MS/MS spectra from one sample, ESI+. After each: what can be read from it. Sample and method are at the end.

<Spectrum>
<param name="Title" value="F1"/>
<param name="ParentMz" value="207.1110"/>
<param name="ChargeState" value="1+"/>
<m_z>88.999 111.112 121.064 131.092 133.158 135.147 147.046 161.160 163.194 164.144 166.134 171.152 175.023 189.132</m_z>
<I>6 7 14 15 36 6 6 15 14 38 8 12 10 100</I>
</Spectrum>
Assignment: Not annotated. RT = 161 s

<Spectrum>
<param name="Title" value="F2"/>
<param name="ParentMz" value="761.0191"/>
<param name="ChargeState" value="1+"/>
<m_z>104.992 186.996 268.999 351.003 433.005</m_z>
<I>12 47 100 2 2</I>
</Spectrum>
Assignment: Likely salt cluster ion: C18H27O18Na10+. Confidence 0.85. RT = 161 s

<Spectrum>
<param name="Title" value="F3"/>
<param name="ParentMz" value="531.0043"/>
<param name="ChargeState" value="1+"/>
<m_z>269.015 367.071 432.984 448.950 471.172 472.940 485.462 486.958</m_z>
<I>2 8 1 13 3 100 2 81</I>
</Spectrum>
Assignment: Likely inorganic or metal-containing ion. A better scan would help confirm this. Confidence 0.69. RT = 164 s

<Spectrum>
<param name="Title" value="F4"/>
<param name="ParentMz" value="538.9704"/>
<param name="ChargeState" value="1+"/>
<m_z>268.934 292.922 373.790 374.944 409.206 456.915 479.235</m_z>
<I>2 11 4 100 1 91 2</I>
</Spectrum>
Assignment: Likely inorganic or metal-containing ion. Confidence 0.80. RT = 164 s

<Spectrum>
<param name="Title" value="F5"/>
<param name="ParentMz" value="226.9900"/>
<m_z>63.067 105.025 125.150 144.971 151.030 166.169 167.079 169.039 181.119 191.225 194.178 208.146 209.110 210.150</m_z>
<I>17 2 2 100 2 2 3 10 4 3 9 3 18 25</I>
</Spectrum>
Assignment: Likely inorganic or metal-containing ion. A better scan would help confirm this. Confidence 0.52. RT = 167 s

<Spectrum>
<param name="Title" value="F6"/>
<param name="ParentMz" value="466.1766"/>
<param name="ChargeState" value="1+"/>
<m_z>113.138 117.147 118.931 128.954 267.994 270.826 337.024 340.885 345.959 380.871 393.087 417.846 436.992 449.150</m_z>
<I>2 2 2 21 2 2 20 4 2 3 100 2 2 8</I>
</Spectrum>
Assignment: Tentative formulas, best first: C28H24N3O4+ (score 0.71, explains 47%). RT = 173 s

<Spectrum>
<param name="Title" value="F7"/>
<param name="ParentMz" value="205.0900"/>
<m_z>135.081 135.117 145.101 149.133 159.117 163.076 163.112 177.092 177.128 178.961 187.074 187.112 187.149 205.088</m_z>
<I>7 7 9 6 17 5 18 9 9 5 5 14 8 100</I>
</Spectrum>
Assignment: Best ion formula, uncertain: C9H17O3S+. This spectrum alone may not be enough to confirm it. RT = 205 s

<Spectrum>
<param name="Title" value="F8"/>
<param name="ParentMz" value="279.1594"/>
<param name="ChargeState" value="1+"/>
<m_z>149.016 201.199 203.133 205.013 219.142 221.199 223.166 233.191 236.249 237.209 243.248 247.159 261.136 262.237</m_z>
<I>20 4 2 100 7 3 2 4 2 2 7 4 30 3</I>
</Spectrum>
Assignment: The ion is C16H23O4+. A better scan would help confirm this. Much of the strong signal is not assigned to this ion. RT = 208 s

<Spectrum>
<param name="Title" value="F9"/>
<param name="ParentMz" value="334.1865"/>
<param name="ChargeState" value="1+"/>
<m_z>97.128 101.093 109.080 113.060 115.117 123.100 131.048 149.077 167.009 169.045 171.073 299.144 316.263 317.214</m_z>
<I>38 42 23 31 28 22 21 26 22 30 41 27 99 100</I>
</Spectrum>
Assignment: The ion is C15H28NO7+. A better scan would help confirm this. Much of the strong signal is not assigned to this ion. RT = 210 s

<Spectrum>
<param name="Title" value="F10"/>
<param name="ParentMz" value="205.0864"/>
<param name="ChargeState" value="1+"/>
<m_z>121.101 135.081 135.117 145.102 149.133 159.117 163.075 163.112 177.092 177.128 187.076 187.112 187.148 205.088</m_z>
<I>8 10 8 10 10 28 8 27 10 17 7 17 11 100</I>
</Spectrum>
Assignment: Best ion formula, uncertain: C12H13O3+. A better scan would help confirm this. RT = 214 s

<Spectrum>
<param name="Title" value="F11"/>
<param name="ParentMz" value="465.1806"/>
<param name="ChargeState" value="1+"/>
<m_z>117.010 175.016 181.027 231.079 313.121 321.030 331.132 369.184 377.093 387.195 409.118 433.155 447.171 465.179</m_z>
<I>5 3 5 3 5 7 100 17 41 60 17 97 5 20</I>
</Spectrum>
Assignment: Tentative formulas, best first: C20H35O8P2+ (score 0.60, explains 100%). If right, neutral C20H34O8P2, [M+H]+. If C20H35O8P2+: fragment formulas: 433.155 C19H31O7P2+, 409.118 C16H27O8P2+, 377.093 C15H23O7P2+. Losses from the precursor: CH4O to 433.155, C4H8 to 409.118. RT = 220 s

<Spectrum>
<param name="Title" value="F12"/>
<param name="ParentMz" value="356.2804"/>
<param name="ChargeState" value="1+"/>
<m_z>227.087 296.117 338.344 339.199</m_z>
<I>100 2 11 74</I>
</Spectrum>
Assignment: Best ion formula, uncertain: C20H38NO4+. A better scan would help confirm this. Much of the strong signal is not assigned to this ion. RT = 223 s

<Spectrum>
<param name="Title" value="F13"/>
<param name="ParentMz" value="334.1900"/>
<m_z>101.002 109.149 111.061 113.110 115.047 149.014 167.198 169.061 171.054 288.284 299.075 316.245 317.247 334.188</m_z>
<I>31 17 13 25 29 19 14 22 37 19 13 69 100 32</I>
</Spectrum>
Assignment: Unknown. RT = 228 s

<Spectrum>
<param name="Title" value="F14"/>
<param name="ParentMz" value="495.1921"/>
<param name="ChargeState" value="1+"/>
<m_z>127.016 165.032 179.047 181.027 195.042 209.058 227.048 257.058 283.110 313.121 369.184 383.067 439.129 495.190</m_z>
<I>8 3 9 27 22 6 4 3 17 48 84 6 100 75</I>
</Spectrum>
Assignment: Tentative formulas, best first: C21H37O9P2+ (score 0.42, explains 98%). Losses from the precursor: C4H8 to 439.129. RT = 228 s

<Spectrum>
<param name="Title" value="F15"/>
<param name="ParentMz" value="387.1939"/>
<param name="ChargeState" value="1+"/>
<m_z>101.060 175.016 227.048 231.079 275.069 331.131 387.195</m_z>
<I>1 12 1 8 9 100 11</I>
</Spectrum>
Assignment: Tentative formulas, best first: C19H32O6P+ (score 0.21, explains 100%). Losses from the precursor: C4H8 to 331.131. RT = 233 s

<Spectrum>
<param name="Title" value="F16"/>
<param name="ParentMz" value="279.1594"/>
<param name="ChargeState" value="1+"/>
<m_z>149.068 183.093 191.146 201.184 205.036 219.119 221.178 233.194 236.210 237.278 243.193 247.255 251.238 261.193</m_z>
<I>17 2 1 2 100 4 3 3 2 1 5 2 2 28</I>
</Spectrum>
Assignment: The ion is C16H23O4+. A better scan would help confirm this. Much of the strong signal is not assigned to this ion. RT = 235 s

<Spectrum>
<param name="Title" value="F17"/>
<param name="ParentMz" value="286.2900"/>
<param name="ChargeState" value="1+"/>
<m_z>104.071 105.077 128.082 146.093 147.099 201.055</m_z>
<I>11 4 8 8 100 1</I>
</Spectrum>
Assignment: Unknown. RT = 246 s

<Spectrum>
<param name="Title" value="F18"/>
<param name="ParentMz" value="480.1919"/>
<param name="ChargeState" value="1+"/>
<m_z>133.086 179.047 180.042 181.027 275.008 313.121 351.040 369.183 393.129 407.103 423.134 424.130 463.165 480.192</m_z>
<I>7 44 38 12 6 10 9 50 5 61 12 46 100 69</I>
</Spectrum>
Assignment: Losses from the precursor: NH3 to 463.165, C4H8 to 424.130. Fragments with one fitting formula: 133.086 C6H13O3+. RT = 251 s

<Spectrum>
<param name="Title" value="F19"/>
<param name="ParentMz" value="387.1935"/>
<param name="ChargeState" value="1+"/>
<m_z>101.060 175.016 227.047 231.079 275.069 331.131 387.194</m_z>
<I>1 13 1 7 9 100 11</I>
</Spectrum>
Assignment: Tentative formulas, best first: C19H32O6P+ (score 0.58, explains 100%); C24H28NaO3+ (score 0.09, explains 100%). If C19H32O6P+: main product ions: 331.131 C15H24O6P+, 175.016 C6H8O4P+. Losses from the precursor: C4H8 to 331.131. RT = 255 s

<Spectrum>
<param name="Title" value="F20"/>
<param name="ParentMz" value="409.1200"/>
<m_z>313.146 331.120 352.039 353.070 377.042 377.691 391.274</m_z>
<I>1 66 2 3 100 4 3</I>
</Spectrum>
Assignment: Likely metal adduct ion. A better scan would help confirm this. Confidence 0.79. RT = 257 s

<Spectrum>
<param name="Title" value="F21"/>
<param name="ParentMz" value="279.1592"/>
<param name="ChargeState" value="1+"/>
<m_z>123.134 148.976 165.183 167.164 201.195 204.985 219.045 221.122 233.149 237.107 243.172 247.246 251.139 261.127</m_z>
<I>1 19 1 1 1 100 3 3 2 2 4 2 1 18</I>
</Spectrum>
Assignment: The ion is C16H23O4+. A better scan would help confirm this. Much of the strong signal is not assigned to this ion. RT = 258 s

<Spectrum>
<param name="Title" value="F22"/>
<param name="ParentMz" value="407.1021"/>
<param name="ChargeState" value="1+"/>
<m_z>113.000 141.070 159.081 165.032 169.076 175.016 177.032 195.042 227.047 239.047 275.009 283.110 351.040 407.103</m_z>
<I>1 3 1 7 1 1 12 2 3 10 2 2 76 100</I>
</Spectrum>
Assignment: Assigned ions: 351.040 C12H17O8P2+, 239.047 C11H12O4P+, 177.032 C6H10O4P+. Best ion formula, uncertain: C16H25O8P2+. Confidence 0.61. RT = 265 s.
Possible structures for C16H24O8P2 [M+H]+ (probability): COP1(=O)OCC2(CO1)COP(=O)(Oc1ccc(C(C)(C)C)cc1)OC2 (in silico) 14%; none of these 86%

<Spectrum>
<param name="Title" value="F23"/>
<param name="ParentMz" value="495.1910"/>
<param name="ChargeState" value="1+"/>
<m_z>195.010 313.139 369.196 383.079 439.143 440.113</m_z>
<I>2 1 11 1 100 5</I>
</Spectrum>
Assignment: Tentative formulas, best first: C22H31N4O7S+ (score 0.10, explains 88%). RT = 276 s

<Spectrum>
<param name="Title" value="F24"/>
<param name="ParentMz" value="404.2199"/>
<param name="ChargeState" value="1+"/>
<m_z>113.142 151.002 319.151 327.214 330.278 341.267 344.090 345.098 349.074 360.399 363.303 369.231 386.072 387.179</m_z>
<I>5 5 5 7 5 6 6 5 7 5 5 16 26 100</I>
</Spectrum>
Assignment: Best ion formula, uncertain: C22H26N7O+. A better scan would help confirm this. RT = 281 s

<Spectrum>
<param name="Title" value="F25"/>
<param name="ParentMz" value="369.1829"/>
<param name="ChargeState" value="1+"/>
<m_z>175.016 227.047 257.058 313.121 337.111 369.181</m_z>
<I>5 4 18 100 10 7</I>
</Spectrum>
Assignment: Tentative formulas, best first: C19H30O5P+ (score 0.53, explains 85%); C24H26NaO2+ (score 0.09, explains 85%). If right, neutral C19H29O5P, [M+H]+. If C19H30O5P+: fragment formulas: 313.121 C15H22O5P+, 257.058 C11H14O5P+, 175.016 C6H8O4P+. Losses from the precursor: C4H8 to 313.121. RT = 283 s

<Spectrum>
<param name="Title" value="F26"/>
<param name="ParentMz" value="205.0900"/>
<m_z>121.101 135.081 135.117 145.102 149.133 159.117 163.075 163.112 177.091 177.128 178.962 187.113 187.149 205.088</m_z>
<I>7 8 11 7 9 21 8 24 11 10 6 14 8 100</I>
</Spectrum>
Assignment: No annotation. RT = 293 s

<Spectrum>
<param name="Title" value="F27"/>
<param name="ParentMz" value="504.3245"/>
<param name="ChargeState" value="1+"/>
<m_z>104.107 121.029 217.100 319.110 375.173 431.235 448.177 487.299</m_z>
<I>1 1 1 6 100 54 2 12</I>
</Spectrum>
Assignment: Peaks explained: 487.299 C29H44O4P+, 431.235 C25H36O4P+, 375.173 C21H28O4P+, 319.110 C17H20O4P+. Best ion formula, uncertain: C29H47NO4P+. Confidence 0.59. RT = 301 s.
Possible structures for C29H43O4P [M+NH4]+ (probability): CC(C)(C)c1cc2c(c(C(C)(C)C)c1)OP(=O)(O)Oc1c(cc(C(C)(C)C)cc1C(C)(C)C)C2 47%; none of these 53%

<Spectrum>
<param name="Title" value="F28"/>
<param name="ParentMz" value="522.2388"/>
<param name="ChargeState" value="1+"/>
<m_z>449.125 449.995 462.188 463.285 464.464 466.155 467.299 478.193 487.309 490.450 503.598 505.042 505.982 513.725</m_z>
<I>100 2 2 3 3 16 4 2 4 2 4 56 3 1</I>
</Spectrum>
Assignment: Best ion formula, uncertain: C32H32N3O4+. A better scan would help confirm this. Much of the strong signal is not assigned to this ion. RT = 304 s

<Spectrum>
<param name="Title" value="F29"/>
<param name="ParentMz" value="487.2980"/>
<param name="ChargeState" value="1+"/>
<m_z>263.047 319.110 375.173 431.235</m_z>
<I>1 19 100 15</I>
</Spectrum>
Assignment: Main product ions: 431.235 C25H36O4P+, 375.173 C21H28O4P+, 319.110 C17H20O4P+. [M+H]+ of C29H43O4P; best candidate, uncertain: CC(C)(C)c1cc2c(c(C(C)(C)C)c1)OP(=O)(O)Oc1c(cc(C(C)(C)C)cc1C(C)(C)C)C2. Confidence 0.54. RT = 304 s.
Possible structures for C29H43O4P [M+H]+ (probability): CC(C)(C)c1cc2c(c(C(C)(C)C)c1)OP(=O)(O)Oc1c(cc(C(C)(C)C)cc1C(C)(C)C)C2 54%; CC(C)(C)c1ccc2c(C(C)(C)C)c1Cc1c(C(C)(C)C)ccc(c1C(C)(C)C)OP(=O)(O)O2 4%; COP1(=O)Oc2c(cc(C(C)(C)C)cc2C(C)(C)C)-c2cc(C(C)(C)C)cc(C(C)(C)C)c2O1 4%; CC(C)(C)c1cc2c(c(C(C)(C)C)c1)Cc1c(cc(C(C)(C)C)cc1C(C)(C)C)OP(=O)(O)O2 4%; none of these 34%

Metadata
Species: Homo sapiens
Instrument: LTQ Velos ETD
Material: cerebrospinal fluid
Clinical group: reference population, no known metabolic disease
Method: LC-MS/MS lipidomics, positive mode
Title: Undiagnosed Disease Network Study Results, CSF lipidomics and metabolomics
